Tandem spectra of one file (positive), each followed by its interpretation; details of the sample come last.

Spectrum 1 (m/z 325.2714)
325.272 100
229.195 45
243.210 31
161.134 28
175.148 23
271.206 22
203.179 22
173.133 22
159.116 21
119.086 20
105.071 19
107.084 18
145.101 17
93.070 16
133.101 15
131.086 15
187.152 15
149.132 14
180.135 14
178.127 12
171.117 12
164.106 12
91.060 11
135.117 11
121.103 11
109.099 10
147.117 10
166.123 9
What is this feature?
Low-mass fragments fit 149.132 C11H17+, 119.086 C9H11+, 93.070 C7H9+. Retention time: 7.7 min.

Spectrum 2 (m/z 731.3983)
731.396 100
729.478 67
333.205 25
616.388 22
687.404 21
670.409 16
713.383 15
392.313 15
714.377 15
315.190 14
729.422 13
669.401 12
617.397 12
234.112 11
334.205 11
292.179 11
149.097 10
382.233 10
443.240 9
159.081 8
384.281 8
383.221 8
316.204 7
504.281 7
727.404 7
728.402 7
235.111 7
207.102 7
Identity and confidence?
Neutral losses: H2O to 713.383, CO2 to 687.404. Retention time: 7.7 min.

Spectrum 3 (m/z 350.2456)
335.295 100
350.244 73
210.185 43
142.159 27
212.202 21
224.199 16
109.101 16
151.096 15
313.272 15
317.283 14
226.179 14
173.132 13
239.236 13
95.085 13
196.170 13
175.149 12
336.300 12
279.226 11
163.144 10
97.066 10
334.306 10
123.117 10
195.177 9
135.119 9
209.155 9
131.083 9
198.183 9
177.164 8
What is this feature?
Low-mass fragments fit 173.132 C13H17+, 163.144 C7H19N2O2+, 142.159 C9H20N+, 123.117 C9H15+, 109.101 C8H13+, 95.085 C7H11+. Retention time: 7.7 min.

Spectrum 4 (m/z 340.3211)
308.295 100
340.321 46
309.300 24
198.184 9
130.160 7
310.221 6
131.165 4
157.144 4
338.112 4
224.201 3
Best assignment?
Ranked ion formulas (unconfirmed): C21H42NO2+ (score 0.28, explains 38%). Neutral losses: CH4O to 308.295. Low-mass fragments fit 130.160 C8H20N+. Retention time: 7.9 min.

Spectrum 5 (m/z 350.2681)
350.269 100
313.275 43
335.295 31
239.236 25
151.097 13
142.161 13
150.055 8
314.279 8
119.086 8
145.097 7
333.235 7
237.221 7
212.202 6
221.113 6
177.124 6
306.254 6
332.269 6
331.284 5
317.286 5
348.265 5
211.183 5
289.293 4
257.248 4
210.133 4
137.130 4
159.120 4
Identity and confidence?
Best ion formula, uncertain: C19H37NNaO3+. This ion alone may not settle the call. Estimated probability 0.52. Retention time: 7.9 min.
Peak formulas, by exact mass: 119.086: C9H11+ | 177.124: C10H18NaO+ | 212.202: C13H26NO+ | 221.113: C11H18NaO3+ | 237.221: C16H29O+ | 239.236: C16H31O+ | 257.248: C16H33O2+ | 313.275: C19H37O3+

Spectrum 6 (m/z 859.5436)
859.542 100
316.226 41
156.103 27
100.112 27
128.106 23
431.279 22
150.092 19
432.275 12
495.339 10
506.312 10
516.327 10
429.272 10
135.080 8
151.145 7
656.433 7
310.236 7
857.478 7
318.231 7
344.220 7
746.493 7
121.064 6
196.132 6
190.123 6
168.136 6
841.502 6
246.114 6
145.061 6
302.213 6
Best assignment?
Low-mass fragments fit 156.103 C8H14NO2+, 150.092 C9H12NO+, 100.112 C6H14N+. Retention time: 8.0 min.

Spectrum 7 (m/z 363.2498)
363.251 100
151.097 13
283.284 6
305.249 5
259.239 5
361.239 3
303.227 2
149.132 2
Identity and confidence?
Best ion formula, uncertain: C20H36NaO4+. This scan alone may not settle the call. Estimated probability 0.77. Retention time: 8.0 min.
Peak formulas, by exact mass: 149.132: C11H17+ | 151.097: C6H15O4+ | 303.227: C18H32NaO2+ | 305.249: C20H33O2+ | 363.251: C20H36NaO4+ (precursor)

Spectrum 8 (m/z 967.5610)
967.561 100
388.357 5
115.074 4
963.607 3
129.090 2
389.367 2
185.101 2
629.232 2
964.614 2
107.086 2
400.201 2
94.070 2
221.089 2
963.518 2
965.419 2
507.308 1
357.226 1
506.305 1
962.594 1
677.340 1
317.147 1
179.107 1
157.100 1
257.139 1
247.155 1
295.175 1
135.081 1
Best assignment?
Low-mass fragments fit 157.100 C12H13+, 135.081 C9H11O+, 107.086 C8H11+. Retention time: 8.1 min.

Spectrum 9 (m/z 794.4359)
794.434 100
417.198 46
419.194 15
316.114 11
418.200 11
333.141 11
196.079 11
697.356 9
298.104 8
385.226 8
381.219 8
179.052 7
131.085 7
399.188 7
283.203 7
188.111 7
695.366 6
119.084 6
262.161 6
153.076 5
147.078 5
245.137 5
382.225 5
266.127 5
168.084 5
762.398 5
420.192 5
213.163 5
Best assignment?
Low-mass fragments fit 131.085 C10H11+. Retention time: 8.2 min.

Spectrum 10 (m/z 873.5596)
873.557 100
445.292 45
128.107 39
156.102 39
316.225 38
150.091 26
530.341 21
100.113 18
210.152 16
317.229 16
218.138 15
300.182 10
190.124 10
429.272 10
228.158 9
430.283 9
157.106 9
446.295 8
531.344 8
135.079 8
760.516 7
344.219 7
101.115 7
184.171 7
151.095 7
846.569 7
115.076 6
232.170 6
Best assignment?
Low-mass fragments fit 115.076 C6H11O2+, 100.113 C6H14N+. Retention time: 8.4 min.

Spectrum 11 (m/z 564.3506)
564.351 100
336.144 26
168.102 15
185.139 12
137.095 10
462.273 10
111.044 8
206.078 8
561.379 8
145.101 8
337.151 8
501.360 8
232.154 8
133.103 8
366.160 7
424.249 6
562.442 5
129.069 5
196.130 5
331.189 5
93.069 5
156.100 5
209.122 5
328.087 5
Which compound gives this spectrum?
Low-mass fragments fit 145.101 C11H13+, 129.069 C10H9+, 111.044 C6H7O2+. Retention time: 8.6 min.

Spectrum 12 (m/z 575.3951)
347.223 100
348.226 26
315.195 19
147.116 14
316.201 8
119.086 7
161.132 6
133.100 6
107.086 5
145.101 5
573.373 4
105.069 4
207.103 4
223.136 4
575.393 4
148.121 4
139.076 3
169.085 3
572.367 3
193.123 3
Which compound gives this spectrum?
Best ion formula, uncertain: C34H55O7+. Estimated probability 0.51. Retention time: 8.6 min.
Peak formulas, by exact mass: 107.086: C8H11+ | 119.086: C9H11+ | 133.100: C10H13+ | 145.101: C11H13+ | 147.116: C11H15+ | 161.132: C12H17+ | 315.195: C20H27O3+ | 347.223: C21H31O4+ | 575.393: C34H55O7+ (precursor)

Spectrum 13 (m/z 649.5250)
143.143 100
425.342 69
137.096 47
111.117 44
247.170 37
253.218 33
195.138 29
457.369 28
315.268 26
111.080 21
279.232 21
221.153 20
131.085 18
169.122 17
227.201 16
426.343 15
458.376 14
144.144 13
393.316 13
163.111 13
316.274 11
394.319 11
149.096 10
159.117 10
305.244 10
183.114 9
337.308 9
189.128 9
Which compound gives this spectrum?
Low-mass fragments fit 159.117 C12H15+, 131.085 C10H11+, 111.117 C8H15+. Retention time: 8.7 min.

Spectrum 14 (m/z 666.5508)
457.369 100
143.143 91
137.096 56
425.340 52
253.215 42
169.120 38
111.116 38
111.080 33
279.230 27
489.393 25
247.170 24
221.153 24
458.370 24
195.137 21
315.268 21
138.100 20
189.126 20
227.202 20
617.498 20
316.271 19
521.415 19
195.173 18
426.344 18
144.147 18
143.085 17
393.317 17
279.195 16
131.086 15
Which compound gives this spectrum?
Low-mass fragments fit 143.085 C11H11+, 131.086 C10H11+, 111.116 C8H15+. Retention time: 8.7 min.

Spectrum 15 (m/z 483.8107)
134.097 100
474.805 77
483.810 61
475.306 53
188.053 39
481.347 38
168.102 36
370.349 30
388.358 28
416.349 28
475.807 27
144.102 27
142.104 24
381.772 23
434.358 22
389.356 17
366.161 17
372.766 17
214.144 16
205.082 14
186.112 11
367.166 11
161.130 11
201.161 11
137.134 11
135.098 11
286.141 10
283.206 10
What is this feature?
Low-mass fragments fit 144.102 C7H14NO2+, 134.097 C9H12N+. Retention time: 8.9 min.

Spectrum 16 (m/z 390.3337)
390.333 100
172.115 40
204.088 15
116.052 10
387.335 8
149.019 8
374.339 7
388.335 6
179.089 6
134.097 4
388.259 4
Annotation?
The ion is C23H45NNaO2+. This ion alone may not settle the call. Retention time: 9.0 min.

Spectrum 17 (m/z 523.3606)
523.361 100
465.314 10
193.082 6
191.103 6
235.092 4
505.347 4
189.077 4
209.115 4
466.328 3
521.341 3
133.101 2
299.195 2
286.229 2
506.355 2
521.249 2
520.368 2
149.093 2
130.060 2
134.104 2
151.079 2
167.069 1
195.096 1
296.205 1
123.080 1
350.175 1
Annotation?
Neutral losses: H2O to 505.347. Low-mass fragments fit 133.101 C10H13+. Retention time: 9.0 min.

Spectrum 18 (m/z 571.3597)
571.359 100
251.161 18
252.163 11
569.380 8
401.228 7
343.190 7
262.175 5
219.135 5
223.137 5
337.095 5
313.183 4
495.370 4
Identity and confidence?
Likely formula C32H52O7 ([M+Na]+, ion C32H52NaO7+). This scan alone may not settle the call. Estimated probability 0.83. Retention time: 9.2 min.
Peak formulas, by exact mass: 219.135: C12H20NaO2+ | 251.161: C13H24NaO3+ | 343.190: C21H27O4+ | 401.228: C22H34NaO5+ | 495.370: C29H51O6+ | 571.359: C32H52NaO7+ (precursor)

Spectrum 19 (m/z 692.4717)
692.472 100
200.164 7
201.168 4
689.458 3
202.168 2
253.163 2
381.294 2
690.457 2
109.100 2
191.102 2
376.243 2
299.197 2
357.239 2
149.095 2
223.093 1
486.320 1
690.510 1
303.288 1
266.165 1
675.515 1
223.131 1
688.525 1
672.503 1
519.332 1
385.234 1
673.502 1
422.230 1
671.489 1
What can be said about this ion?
Not annotated. Retention time: 9.2 min.

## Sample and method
Sample origin: Cyanobacteria
Mass spectrometer: maXis
Project: Cyanobacteria Plate 32 33 34
Tags: cyanobacterial extracts
Repository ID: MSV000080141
